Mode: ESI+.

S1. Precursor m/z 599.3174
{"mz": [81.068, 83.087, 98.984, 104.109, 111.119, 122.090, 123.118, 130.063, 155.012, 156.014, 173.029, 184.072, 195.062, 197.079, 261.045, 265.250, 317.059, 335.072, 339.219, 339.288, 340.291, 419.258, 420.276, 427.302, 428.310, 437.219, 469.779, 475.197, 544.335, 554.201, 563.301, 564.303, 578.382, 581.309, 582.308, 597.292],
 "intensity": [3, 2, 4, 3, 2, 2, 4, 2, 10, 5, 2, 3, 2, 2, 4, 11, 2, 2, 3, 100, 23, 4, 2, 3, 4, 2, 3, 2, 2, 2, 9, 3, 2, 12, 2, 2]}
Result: Composition C27H52O12P+; not identified further. RT 8.0 min.

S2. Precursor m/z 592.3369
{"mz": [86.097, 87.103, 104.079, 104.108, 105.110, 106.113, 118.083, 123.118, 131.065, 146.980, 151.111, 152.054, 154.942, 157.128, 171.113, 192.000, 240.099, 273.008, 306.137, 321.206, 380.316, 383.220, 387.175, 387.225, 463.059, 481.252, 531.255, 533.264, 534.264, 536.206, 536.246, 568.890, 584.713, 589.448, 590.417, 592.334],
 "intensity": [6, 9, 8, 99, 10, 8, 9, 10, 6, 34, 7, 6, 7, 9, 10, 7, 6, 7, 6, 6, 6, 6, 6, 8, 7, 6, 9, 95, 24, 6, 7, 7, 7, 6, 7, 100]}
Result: Losses from the precursor: C3H9N to 533.264. Low-mass fragments fit 171.113 C8H15N2O2+, 86.097 C5H12N+. No formula scored well. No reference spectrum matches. RT 8.0 min.

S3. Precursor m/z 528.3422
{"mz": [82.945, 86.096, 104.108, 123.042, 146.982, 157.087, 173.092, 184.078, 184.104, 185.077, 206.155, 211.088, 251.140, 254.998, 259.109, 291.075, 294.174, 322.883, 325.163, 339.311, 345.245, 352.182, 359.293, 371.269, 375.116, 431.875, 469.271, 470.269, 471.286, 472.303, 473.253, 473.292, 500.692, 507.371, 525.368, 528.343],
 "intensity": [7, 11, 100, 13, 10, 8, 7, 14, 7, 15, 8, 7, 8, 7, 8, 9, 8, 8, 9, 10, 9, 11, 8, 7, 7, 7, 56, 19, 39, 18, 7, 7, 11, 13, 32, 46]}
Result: Probably LPC O-18:2, C26H52NO6P, as [M+Na]+. RT 8.3 min.

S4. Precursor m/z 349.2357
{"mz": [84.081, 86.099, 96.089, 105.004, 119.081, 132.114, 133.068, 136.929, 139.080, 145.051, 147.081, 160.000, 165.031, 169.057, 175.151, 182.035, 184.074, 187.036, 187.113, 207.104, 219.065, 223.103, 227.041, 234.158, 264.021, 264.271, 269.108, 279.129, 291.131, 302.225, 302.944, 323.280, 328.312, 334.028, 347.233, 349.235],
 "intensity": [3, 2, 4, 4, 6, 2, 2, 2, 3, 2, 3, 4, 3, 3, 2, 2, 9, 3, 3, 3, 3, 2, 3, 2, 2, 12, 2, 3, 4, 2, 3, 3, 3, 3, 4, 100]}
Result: Low-mass fragments fit 145.051 C7H5N4+, 119.081 C4H11N2O2+, 84.081 C5H10N+. No formula scored well. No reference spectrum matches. RT 8.3 min.

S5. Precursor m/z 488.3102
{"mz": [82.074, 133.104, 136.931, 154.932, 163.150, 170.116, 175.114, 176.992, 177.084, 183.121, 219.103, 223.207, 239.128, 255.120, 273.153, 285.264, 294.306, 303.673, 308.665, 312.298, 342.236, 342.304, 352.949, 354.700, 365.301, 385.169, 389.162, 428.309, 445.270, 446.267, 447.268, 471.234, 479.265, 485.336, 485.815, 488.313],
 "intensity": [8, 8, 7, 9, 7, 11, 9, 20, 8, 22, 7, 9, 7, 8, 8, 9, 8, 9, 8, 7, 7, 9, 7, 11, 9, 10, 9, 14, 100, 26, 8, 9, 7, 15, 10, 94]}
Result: Best ion formula, uncertain: C23H48NNaO6P+. A better scan would help confirm this. RT 8.9 min.

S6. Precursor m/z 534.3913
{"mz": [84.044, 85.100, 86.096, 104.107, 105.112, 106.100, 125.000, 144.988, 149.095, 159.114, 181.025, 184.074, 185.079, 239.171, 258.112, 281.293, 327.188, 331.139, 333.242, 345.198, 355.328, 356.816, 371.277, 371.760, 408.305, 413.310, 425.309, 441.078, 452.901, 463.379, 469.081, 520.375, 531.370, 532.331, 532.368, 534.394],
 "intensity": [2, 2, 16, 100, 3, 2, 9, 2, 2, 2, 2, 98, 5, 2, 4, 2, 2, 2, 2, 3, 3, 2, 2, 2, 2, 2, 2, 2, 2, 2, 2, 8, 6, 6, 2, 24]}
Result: C28H57NO6P+; most likely C28H56NO6P as [M+H]+. No structure assigned. Class: Glycerophospholipids. Confidence 0.92. RT 9.2 min.

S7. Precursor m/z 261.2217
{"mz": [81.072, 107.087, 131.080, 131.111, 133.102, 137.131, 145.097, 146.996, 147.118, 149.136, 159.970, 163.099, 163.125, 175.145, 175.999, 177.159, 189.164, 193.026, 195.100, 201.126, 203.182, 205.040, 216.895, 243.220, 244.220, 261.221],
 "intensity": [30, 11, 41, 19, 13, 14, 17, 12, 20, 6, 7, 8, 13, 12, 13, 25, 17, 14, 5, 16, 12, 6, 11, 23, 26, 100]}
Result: Composition C18H29O+; not identified further. A better scan would help confirm this. Much of the strong signal is not assigned to this ion. RT 9.2 min.

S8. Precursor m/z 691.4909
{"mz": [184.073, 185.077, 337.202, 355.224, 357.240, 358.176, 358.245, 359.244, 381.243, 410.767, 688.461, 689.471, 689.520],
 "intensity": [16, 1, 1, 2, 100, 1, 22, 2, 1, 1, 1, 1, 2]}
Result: Best ion formula, uncertain: C42H68NaO6+. Confidence 0.59. RT 9.5 min.

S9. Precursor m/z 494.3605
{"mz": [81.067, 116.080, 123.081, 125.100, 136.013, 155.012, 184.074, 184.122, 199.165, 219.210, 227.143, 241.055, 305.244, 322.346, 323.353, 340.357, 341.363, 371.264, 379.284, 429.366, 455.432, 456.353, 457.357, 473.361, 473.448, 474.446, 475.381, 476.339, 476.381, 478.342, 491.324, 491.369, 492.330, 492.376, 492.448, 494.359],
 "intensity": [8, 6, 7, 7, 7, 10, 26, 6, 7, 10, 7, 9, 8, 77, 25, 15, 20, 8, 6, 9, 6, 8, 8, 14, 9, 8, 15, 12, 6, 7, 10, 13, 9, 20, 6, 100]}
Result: Best ion formula, uncertain: C25H53NO6P+. RT 9.7 min.

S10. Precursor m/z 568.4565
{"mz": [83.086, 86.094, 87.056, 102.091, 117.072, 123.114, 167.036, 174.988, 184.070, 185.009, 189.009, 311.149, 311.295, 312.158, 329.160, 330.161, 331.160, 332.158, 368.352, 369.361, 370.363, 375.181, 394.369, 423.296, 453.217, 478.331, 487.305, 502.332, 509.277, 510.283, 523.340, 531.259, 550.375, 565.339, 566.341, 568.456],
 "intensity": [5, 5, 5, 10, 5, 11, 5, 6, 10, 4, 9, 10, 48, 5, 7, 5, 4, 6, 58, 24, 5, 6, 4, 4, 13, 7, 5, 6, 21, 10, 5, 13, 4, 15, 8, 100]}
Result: Best ion formula, uncertain: C33H62NO6+. Confidence 0.53. RT 9.8 min.

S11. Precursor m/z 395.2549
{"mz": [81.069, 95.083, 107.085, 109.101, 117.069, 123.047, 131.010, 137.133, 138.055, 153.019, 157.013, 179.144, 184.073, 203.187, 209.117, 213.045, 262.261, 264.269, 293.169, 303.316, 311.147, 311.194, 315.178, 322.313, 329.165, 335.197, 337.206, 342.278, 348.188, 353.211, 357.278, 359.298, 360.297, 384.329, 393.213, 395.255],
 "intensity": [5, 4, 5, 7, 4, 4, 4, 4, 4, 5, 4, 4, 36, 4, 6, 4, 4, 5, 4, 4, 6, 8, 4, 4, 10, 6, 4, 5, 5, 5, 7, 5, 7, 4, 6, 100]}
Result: Low-mass fragments fit 138.055 C7H8NO2+, 137.133 C10H17+, 109.101 C8H13+. No formula scored well. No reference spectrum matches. RT 9.8 min.

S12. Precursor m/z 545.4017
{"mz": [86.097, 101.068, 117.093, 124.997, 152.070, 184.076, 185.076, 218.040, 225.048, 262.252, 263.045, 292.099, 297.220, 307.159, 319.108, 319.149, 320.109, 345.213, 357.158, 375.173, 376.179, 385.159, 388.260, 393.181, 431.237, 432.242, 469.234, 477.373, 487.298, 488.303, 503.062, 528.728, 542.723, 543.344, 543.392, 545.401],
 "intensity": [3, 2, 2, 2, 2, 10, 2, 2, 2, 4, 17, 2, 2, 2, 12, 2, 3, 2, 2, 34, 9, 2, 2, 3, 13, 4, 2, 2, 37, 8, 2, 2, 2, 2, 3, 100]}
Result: Best ion formula, uncertain: C28H58NaO8+. This ion alone may not settle the call. RT 9.9 min.

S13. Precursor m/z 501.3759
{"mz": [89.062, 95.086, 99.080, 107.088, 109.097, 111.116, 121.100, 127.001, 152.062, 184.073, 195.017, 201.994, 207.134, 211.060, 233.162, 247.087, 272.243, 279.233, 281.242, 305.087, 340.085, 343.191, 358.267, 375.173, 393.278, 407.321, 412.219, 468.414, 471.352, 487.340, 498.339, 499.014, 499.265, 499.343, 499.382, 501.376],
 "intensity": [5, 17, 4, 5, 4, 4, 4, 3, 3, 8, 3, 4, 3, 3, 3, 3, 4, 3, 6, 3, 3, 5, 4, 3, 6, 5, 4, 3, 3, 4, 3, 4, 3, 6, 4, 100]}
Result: Low-mass fragments fit 99.080 C6H11O+, 95.086 C7H11+. No formula scored well. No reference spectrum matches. RT 9.9 min.

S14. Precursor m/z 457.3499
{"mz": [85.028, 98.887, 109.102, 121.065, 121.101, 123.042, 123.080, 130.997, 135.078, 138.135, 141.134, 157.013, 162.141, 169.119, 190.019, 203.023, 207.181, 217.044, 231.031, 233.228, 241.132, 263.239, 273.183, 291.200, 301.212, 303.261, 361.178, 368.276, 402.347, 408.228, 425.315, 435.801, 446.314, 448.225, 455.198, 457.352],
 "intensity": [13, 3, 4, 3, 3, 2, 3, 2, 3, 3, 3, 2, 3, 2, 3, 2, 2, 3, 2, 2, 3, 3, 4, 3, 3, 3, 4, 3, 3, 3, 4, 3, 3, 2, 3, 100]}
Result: Low-mass fragments fit 157.013 C6H5O5+, 121.101 C9H13+, 85.028 C4H5O2+. No formula scored well. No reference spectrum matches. RT 9.9 min.

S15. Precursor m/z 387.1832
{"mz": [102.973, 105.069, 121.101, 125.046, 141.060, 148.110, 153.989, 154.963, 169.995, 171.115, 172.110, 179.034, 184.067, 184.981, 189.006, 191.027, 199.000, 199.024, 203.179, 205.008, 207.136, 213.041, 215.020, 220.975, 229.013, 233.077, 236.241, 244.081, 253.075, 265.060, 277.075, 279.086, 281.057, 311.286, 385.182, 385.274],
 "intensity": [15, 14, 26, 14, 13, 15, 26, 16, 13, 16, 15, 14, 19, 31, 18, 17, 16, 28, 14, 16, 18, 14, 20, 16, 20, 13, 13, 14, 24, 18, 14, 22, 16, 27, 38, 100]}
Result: Low-mass fragments fit 121.101 C9H13+. No formula scored well. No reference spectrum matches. RT 10.2 min.

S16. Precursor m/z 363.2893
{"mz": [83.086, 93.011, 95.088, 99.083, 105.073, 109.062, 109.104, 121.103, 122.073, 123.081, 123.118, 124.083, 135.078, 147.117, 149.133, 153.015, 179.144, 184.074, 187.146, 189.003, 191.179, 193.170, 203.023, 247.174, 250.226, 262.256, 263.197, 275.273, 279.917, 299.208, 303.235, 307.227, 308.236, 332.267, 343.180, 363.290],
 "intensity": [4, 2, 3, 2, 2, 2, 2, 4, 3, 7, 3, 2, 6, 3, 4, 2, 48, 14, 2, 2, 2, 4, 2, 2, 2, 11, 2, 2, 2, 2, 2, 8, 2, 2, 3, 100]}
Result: Losses from the precursor: C4H8 to 307.227. Best ion formula, uncertain: C23H39O3+. Confidence 0.78. RT 10.2 min.

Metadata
Organism: Homo sapiens
Mass spectrometer: maXis 4G
Preparation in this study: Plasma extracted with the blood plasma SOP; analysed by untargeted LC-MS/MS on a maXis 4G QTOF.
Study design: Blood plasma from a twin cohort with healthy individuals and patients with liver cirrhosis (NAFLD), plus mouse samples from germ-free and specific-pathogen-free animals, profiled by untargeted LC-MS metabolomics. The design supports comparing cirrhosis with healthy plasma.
This injection: clinical group: healthy; material: blood plasma
Data set: Nobel twin study blood plasma
